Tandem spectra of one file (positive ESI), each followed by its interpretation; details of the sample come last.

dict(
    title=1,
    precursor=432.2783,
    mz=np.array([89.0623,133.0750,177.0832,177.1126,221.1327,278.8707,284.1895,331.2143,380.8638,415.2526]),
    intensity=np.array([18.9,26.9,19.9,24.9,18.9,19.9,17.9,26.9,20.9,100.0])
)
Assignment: Ion formula probably C18H42NO10+. This scan alone may not settle the call. tR 87 s.

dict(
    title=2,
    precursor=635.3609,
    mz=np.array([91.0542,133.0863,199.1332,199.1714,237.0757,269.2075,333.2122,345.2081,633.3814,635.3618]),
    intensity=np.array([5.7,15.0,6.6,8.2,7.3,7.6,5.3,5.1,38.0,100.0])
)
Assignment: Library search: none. No formula scored well. Fragments with one fitting formula: 133.0863 C6H13O3+, 91.0542 C7H7+. tR 220 s.

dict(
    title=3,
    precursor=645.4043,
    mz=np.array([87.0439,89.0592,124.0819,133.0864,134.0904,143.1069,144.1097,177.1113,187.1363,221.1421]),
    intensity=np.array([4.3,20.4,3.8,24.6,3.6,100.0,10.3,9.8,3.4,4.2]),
    label=["C4H7O2+","C4H9O2+","","C6H13O3+","","C8H15O2+","","C8H17O4+","",""]
)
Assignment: [M+H]+ of C30H60O14; best candidate, uncertain: CCCCCC(=O)OCCOCCOCCOCCOCCOCCOCCOCCOCCOCCOCCOCCO. (p = 0.59). tR 182 s.
Ranked candidates for C30H60O14 [M+H]+: CCCCCC(=O)OCCOCCOCCOCCOCCOCCOCCOCCOCCOCCOCCOCCO (0.59) | none of these (0.41)

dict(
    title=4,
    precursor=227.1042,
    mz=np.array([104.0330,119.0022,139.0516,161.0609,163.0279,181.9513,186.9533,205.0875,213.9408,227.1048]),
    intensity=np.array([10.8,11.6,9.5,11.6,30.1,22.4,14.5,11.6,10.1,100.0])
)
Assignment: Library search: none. No formula scored well. tR 126 s.

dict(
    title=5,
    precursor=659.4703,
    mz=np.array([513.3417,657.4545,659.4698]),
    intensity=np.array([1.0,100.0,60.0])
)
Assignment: Ion formula C34H68NaO10+; adduct and structure open. This ion alone may not settle the call. tR 397 s.

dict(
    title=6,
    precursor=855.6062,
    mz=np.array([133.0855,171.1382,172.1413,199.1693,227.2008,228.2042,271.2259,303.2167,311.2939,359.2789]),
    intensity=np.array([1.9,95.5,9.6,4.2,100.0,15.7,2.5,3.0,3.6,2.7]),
    label=["","C10H19O2+","","C12H23O2+","C14H27O2+","","","","",""]
)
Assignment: Likely CCCCCCCCCCCC(=O)OCCOCCOCCOCCOCCOCCOCCOCCOCCOCCOCCOCCOC(=O)CCCCCCC or a close isomer (C44H86O15, [M+H]+). (p = 0.72). tR 371 s.
Ranked candidates for C44H86O15 [M+H]+: CCCCCCCCCCCC(=O)OCCOCCOCCOCCOCCOCCOCCOCCOCCOCCOCCOCCOC(=O)CCCCCCC (0.72) | CCCCCCCCCCCC(=O)OCCOCCOCCOCCOCCOCCOCCOCCOCCOCCOCCOCCOC(=O)C(CC)CCCC (0.05) | none of these (0.23)

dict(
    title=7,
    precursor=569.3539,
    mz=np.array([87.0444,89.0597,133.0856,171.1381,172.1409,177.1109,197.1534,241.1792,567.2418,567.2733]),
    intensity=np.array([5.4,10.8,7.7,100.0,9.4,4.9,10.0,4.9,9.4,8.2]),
    label=["C4H7O2+","C4H9O2+","C6H13O3+","C10H19O2+","","C8H17O4+","C12H21O2+","C14H25O3+","",""]
)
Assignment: Ion formula probably C27H53O12+. (p = 0.61). tR 221 s.

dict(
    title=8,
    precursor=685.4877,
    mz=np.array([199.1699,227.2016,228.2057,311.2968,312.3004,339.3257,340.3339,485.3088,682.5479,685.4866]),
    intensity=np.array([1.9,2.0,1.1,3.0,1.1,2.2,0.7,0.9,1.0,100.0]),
    label=["C12H23O2+","C14H27O2+","","","","C22H43O2+","","C24H46NaO8+","","precursor"]
)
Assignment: Likely formula C36H70O10 ([M+Na]+, ion C36H70NaO10+). Likely class: Fatty Acyls. This ion alone may not settle the call. (p = 0.89). tR 428 s.

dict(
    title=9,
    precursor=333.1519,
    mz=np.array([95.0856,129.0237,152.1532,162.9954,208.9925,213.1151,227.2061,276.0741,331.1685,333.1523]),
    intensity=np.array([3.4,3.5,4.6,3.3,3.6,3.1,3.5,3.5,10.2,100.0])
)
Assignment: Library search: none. No formula scored well. Fragments with one fitting formula: 95.0856 C7H11+. tR 55 s.

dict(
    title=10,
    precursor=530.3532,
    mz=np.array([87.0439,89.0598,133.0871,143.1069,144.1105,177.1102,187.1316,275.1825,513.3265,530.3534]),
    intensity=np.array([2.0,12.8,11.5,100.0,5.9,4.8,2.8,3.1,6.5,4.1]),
    label=["","C4H9O2+ from *CCOCCO","","C8H15O2+ from *CCOC(=O)CCCCC","","","","","C24H49O11+","precursor"]
)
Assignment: Likely CCCCCC(=O)OCCOCCOCCOCCOCCOCCOCCOCCOCCO (C24H48O11, [M+NH4]+). Likely class: Fatty Acyls. (p = 0.71). tR 180 s.
Ranked candidates for C24H48O11 [M+NH4]+: CCCCCC(=O)OCCOCCOCCOCCOCCOCCOCCOCCOCCO (0.71) | none of these (0.29)

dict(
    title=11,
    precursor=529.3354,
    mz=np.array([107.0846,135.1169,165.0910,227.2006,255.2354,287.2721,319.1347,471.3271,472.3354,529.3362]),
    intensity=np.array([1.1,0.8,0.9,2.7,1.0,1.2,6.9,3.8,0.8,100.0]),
    label=["C8H11+","C10H15+","C10H13O2+","C14H27O2+","","","C12H24NaO8+","C24H48NaO7+","","precursor"]
)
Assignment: Likely formula C26H50O9 ([M+Na]+, ion C26H50NaO9+). This scan alone may not settle the call. (p = 0.87). tR 320 s.
Ranked candidates for C26H50O9 [M+Na]+: CCCCCCCCCCCCCC(=O)OCCOCCOCCOCCOCCOCC(=O)O (in silico) (0.17) | none of these (0.83)

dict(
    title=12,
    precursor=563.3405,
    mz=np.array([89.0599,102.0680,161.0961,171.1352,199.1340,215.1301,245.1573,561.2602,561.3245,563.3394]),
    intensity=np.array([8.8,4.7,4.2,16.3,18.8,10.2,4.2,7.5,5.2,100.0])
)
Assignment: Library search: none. No formula scored well. Fragments with one fitting formula: 89.0599 C4H9O2+. tR 208 s.

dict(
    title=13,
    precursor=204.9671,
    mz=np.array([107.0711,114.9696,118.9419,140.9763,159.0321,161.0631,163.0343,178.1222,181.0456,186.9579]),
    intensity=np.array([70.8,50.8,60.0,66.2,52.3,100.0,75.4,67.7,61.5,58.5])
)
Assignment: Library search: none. No formula scored well. tR 89 s.

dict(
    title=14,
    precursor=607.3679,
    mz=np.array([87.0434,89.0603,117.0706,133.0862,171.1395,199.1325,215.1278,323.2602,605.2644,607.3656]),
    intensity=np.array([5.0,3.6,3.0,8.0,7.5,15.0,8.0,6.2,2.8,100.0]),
    label=["C4H7O2+","C4H9O2+","C9H9+","C6H13O3+","","C11H19O3+","C11H19O4+","","",""]
)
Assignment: Ion formula probably C28H56NaO12+. This ion alone may not settle the call. (p = 0.74). tR 208 s.

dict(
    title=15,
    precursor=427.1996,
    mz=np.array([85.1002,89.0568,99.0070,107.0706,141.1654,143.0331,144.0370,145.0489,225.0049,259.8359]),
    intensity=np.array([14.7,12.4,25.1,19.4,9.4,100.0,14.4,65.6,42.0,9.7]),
    label=["C6H13+","","C4H3O3+","C4H11O3+","","C6H7O4+","","C6H9O4+","C6H9O7S+",""]
)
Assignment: Likely formula C18H34O9S ([M+H]+, ion C18H35O9S+). Likely class: Fatty Acyls. This scan alone may not settle the call. (p = 0.90). tR 197 s.
Ranked candidates for C18H34O9S [M+H]+: CCCCCCCCCCOCCOCCOC(=O)CC(C(=O)O)S(=O)(=O)O (in silico) (0.08) | CCCCCCCCCCOCCOCCOC(=O)C(CC(=O)O)S(=O)(=O)O (in silico) (0.07) | none of these (0.85)

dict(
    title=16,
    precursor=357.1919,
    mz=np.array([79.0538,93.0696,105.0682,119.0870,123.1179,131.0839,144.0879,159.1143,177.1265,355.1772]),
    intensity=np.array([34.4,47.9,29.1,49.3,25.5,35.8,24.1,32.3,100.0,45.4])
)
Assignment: Ion formula probably C18H29O7+. This scan alone may not settle the call. Much of the strong signal is not assigned to this ion. tR 187 s.

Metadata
Source: Homo sapiens
Acquired on: maXis
Sample: material: feces (swab extract); extract: 90% ethanol
Title: AMG 500 09202016
Keywords: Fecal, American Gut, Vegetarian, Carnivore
